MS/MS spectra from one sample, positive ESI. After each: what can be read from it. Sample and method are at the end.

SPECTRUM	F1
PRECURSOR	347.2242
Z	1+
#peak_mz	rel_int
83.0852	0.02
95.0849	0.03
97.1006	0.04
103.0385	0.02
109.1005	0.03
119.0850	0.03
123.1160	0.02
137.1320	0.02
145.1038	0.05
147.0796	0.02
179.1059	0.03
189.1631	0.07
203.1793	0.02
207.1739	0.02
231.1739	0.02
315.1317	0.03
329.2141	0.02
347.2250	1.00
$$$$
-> Candidate ion formulas, none certain: C18H35O4S+ (score 0.63, explains 95%). The first would be C18H34O4S as [M+H]+. Assuming C18H35O4S+: assigned ions: 329.2141 C18H33O3S+, 231.1739 C16H23O+, 207.1739 C14H23O+, 203.1793 C15H23+, 189.1631 C14H21+, 179.1059 C11H15O2+, 147.0796 C10H11O+, 145.1038 C8H17S+, 137.1320 C10H17+, 123.1160 C9H15+, 119.0850 C9H11+, 109.1005 C8H13+, 103.0385 C4H7O3+, 97.1006 C7H13+, 95.0849 C7H11+, 83.0852 C6H11+. Losses from the precursor: H2O to 329.2141. It comes off at 5.5 min.

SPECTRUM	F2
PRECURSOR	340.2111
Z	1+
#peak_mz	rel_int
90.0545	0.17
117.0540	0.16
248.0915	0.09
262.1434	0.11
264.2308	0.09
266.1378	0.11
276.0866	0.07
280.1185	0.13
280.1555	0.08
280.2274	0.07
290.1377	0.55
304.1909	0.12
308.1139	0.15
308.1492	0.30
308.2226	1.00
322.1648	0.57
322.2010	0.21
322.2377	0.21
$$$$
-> Losses from the precursor: H2O to 322.2010. By mass alone: 117.0540 C5H9O3+, 90.0545 C3H8NO2+. It comes off at 5.6 min.

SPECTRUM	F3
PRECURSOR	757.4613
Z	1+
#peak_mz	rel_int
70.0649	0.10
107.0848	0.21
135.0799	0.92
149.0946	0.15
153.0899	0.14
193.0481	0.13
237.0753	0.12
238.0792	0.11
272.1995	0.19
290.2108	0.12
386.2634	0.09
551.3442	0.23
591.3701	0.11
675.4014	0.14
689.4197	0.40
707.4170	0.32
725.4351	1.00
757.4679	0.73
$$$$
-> Losses from the precursor: CH4O to 725.4351. By mass alone: 135.0799 C9H11O+, 107.0848 C8H11+, 70.0649 C4H8N+. It comes off at 5.7 min.

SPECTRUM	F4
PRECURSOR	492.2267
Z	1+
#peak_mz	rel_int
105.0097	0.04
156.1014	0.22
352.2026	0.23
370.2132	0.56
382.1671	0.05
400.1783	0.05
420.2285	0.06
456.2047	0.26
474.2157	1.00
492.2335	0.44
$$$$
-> Candidate ion formulas, none certain: C24H40Cl2NO5+ (score 0.13, explains 100%); C28H36ClNNaO3+ (score 0.10, explains 100%). Losses from the precursor: H2O to 474.2157, 2 H2O to 456.2047. By mass alone: 156.1014 C8H14NO2+. It comes off at 5.7 min.

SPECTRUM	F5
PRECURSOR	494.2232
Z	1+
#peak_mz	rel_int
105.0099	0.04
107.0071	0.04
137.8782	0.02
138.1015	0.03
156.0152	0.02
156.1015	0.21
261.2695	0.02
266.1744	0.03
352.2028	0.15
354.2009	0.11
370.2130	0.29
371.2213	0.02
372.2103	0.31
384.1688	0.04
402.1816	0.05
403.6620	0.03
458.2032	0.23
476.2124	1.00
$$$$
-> Losses from the precursor: H2O to 476.2124. By mass alone: 156.1015 C8H14NO2+. It comes off at 5.7 min.

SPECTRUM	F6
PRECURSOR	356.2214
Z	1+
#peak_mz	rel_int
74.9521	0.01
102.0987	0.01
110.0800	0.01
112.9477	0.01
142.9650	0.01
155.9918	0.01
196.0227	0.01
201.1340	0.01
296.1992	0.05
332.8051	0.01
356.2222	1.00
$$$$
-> Tentative composition C22H30NO3+. It comes off at 5.8 min.

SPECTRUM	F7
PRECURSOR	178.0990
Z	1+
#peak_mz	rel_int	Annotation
55.0538	0.01	C4H7+
69.0331	0.01	C4H5O+
81.0695	0.01	C6H9+ loss of C2H8ClNO
83.0850	0.08	C6H11+ loss of C2H6ClNO
86.0595	0.02	C4H8NO+ loss of C4H9Cl
97.1006	0.16	C7H13+ loss of CH4ClNO
100.0751	0.02	C5H10NO+ loss of C3H7Cl
100.1115	0.02	C6H14N+ loss of C2H3ClO
107.0850	0.02
124.1115	0.01
125.0956	0.12
142.1221	0.07	C8H16NO+ loss of HCl
143.1059	0.01
178.0985	1.00	precursor
$$$$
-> [M+H]+ of C8H16ClNO; best candidate, uncertain: 8-chlorooctanamide, NC(=O)CCCCCCCCl. It comes off at 5.9 min.
Ranked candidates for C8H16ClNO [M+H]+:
  8-chlorooctanamide, NC(=O)CCCCCCCCl, p=0.64
  none of these, p=0.36

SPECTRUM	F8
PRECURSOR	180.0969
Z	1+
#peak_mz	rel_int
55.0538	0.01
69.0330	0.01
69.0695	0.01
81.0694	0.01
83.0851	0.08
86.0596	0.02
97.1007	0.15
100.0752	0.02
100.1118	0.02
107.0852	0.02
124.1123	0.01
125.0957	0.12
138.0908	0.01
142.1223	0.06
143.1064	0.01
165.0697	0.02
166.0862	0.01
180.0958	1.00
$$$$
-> By mass alone: 107.0852 C8H11+. It comes off at 5.9 min.

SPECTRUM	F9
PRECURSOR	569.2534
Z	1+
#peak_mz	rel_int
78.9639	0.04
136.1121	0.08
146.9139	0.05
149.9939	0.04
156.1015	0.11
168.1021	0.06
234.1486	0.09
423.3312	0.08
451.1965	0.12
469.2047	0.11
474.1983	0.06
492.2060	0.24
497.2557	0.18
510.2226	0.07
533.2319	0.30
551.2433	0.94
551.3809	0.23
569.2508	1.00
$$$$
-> Losses from the precursor: H2O to 551.2433, 2 H2O to 533.2319. By mass alone: 156.1015 C8H14NO2+, 136.1121 C9H14N+. It comes off at 6.0 min.

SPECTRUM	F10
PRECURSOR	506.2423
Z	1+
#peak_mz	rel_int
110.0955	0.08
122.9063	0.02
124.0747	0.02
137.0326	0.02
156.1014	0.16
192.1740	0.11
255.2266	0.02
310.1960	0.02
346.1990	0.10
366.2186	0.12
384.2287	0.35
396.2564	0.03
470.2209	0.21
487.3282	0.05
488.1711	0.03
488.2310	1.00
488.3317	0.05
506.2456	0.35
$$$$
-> Candidate ion formulas, none certain: C23H42NO7P2+ (score 0.72, explains 77%). The first would be C23H41NO7P2 as [M+H]+. Assuming C23H42NO7P2+: fragments: 488.2310 C23H40NO6P2+, 470.2209 C23H38NO5P2+, 384.2287 C20H35NO4P+, 366.2186 C20H33NO3P+, 346.1990 C20H28NO4+, 192.1740 C13H22N+, 156.1014 C8H14NO2+, 110.0955 C7H12N+. Losses from the precursor: H2O to 488.2310, 2 H2O to 470.2209. It comes off at 6.0 min.

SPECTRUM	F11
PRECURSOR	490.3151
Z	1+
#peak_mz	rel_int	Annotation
93.0693	0.01
110.0959	0.67	C7H12N+
111.0992	0.06
332.2570	0.01
416.3147	0.16	C26H42NO3+ loss of C2H2O3
417.3183	0.05
444.3101	0.01
454.2934	0.02
455.2961	0.01
459.3566	0.01
462.3199	0.03	C27H44NO5+ loss of CO
463.3246	0.01
472.3043	0.62	C28H42NO5+ loss of H2O
473.3077	0.23
474.3099	0.03
490.3146	1.00	precursor
$$$$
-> Tentative composition C28H44NO6+. It comes off at 6.1 min.
Ranked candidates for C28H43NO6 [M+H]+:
  Borrelidin, CC1CC(C)CC(C)C(O)C(C#N)=CC=CCC(C2CCCC2C(=O)O)OC(=O)CC(O)C(C)C1, p=0.18
  none of these, p=0.82

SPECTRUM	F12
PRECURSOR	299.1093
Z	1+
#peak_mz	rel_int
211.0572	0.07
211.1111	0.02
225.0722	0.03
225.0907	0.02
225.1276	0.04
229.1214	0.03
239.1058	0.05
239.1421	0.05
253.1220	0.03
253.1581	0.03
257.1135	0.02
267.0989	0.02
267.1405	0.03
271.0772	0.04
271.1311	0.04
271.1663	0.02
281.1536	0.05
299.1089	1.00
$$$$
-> Reads as calcium adduct ion (CaC12H23N2O2S+). It comes off at 6.1 min.

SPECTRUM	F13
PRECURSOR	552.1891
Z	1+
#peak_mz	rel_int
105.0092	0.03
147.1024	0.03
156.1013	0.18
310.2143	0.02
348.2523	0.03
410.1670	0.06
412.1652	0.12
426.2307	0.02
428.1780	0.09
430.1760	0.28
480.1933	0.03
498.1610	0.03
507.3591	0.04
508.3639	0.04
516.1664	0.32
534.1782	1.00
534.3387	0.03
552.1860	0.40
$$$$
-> Losses from the precursor: H2O to 534.1782, 2 H2O to 516.1664. By mass alone: 156.1013 C8H14NO2+. It comes off at 6.1 min.

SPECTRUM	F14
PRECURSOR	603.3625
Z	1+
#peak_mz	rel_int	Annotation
133.0629	0.06
150.0890	0.06
156.1015	0.12	C8H14NO2+
196.1315	0.06	C11H18NO2+
268.1892	0.06	C15H26NO3+
318.2402	0.12
336.2522	0.22	C20H34NO3+
385.0721	0.06
386.2304	0.05	C23H32NO4+
428.4995	0.04
468.3057	0.04	C26H44O7+•
485.3358	0.06	C29H45N2O4+
503.3460	0.21	C29H47N2O5+
515.1010	0.04
553.3250	0.24	C32H45N2O6+ loss of CH6O2
563.0958	0.04
585.3520	0.18	C33H49N2O7+ loss of H2O
603.3635	1.00	precursor
$$$$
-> Tentative composition C33H51N2O8+. It comes off at 6.3 min.

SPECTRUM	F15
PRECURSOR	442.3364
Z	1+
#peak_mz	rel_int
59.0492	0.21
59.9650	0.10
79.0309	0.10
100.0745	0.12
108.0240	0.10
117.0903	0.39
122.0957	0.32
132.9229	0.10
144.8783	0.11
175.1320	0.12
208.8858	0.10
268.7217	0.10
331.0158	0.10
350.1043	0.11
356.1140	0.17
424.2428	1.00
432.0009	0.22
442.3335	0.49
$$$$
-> Tentative composition C21H48NO8+. This scan alone may not settle the call. It comes off at 6.3 min.

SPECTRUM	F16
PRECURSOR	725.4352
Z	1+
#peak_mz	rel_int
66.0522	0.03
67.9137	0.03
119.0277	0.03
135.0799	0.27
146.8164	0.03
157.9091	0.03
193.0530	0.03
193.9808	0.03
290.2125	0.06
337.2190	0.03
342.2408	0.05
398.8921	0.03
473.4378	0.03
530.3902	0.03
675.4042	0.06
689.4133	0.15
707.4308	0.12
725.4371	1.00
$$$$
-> Losses from the precursor: 2 H2O to 689.4133. By mass alone: 135.0799 C9H11O+. It comes off at 6.3 min.

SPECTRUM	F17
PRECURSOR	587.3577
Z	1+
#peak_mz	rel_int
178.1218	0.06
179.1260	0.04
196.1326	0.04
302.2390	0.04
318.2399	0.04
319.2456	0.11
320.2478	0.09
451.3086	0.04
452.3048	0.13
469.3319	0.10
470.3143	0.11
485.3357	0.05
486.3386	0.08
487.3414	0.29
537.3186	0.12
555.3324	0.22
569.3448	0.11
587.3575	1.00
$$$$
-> Candidate ion formulas, none certain: C35H47N4O4+ (score 0.27, explains 91%). Losses from the precursor: H2O to 569.3448. It comes off at 6.4 min.

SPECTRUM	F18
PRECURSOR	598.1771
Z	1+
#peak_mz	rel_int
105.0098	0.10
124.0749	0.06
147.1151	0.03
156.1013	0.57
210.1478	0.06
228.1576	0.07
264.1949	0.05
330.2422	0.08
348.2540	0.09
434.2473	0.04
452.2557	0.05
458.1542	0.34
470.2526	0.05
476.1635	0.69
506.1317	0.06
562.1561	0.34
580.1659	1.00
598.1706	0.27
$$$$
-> Losses from the precursor: H2O to 580.1659, 2 H2O to 562.1561. By mass alone: 156.1013 C8H14NO2+, 124.0749 C7H10NO+. It comes off at 6.4 min.

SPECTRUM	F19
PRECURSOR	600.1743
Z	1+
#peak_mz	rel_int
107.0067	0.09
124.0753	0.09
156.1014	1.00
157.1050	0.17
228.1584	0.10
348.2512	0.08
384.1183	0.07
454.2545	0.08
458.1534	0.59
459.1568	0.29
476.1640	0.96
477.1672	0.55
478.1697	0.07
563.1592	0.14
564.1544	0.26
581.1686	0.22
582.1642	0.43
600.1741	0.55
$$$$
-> Losses from the precursor: H2O to 582.1642. By mass alone: 156.1014 C8H14NO2+, 124.0753 C7H10NO+. It comes off at 6.4 min.

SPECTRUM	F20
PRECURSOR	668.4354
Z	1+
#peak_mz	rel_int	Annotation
88.0384	0.29	C3H6NO2+
101.0592	0.13	C5H9O2+
121.1002	0.14	C9H13+
125.1280	0.13
135.1166	0.14	C10H15+
137.0948	0.14	C9H13O+
155.1055	0.28	C9H15O2+
161.0954	0.15	C11H13O+
193.1213	0.15	C12H17O2+
211.1313	0.32	C12H19O3+
211.1671	0.22
257.1372	0.21	C13H21O5+
298.2012	1.00	C16H28NO4+
360.4076	0.13
376.2816	0.29
398.6779	0.13
632.4154	0.29	C36H58NO8+ loss of 2 H2O
650.4288	0.66
$$$$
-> Tentative composition C36H62NO10+. This scan alone may not settle the call. It comes off at 6.6 min.

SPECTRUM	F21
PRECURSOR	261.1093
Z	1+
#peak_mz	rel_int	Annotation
159.0800	0.01	C11H11O+
173.0957	0.02	C12H13O+ loss of CH5NaO3
173.1324	0.01
187.0748	0.01	C12H11O2+ loss of CH7NaO2
187.1113	0.02	C13H15O+ loss of H3NaO3
201.0544	0.01
201.0905	0.05	C13H13O2+ loss of H5NaO2
201.1267	0.04
215.1062	0.02
215.1429	0.02
219.1003	0.01	C13H15O3+ loss of H3NaO
219.1367	0.01
229.0830	0.02	C12H14NaO3+ loss of CH4O
229.1209	0.02
233.1136	0.02	C12H18NaO3+ loss of CO
243.0996	0.02
243.1368	0.03
261.1086	1.00	precursor
$$$$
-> Tentative composition C13H18NaO4+. It comes off at 6.6 min.

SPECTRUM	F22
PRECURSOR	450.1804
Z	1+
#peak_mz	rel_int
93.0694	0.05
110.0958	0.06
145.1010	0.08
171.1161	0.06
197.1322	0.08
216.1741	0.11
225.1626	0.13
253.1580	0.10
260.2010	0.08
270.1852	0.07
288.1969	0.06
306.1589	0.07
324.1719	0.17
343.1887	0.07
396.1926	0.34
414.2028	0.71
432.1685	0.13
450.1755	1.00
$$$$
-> Losses from the precursor: H2O to 432.1685, HCl to 414.2028. By mass alone: 171.1161 C13H15+, 145.1010 C11H13+, 110.0958 C7H12N+, 93.0694 C7H9+. It comes off at 6.6 min.

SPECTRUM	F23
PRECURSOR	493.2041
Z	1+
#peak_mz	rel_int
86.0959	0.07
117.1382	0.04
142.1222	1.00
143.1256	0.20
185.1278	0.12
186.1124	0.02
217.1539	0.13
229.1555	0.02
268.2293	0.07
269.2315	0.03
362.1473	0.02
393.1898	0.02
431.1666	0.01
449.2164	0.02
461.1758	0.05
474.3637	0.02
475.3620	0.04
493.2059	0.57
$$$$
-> Tentative composition C25H33O10+. This scan alone may not settle the call. It comes off at 6.6 min.

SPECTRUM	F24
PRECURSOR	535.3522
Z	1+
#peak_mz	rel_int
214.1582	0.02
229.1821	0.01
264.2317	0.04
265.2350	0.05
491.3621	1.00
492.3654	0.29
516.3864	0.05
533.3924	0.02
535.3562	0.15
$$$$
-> Candidate ion formulas, none certain: C33H47N2O4+ (score 0.21, explains 57%). Losses from the precursor: CO2 to 491.3621. It comes off at 6.7 min.

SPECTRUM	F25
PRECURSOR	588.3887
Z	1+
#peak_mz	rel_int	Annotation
136.1116	0.13	C9H14N+
166.1221	1.00	C10H16NO+
178.1224	0.01
196.1326	0.47	C11H18NO2+
308.2211	0.28	C18H30NO3+
570.3795	0.05
588.3945	0.30
$$$$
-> Tentative composition C34H54NO7+. It comes off at 6.7 min.

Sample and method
Mass spectrometer: Q Exactive
Study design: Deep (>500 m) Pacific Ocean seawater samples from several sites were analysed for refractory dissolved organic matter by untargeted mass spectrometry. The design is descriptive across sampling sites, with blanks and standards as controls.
Run details: run type: standard
Title: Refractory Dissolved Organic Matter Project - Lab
